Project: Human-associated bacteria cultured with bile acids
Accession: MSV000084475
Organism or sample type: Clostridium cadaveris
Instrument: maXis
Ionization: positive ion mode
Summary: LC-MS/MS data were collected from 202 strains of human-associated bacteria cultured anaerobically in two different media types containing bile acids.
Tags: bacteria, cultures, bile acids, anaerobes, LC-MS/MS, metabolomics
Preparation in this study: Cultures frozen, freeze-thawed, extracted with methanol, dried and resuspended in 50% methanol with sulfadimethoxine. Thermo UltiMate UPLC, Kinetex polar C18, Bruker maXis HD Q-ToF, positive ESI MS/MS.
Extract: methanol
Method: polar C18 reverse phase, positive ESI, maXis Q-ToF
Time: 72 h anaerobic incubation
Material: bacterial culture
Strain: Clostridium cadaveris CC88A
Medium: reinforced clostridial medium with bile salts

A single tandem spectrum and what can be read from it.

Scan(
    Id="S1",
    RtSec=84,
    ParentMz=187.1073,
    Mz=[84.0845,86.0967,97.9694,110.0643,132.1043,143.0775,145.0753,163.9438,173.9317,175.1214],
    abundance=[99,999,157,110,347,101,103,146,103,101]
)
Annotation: Likely formula C8H14N2O3 ([M+H]+, ion C8H15N2O3+). Some main peaks are unassigned, so the spectrum may be mixed.
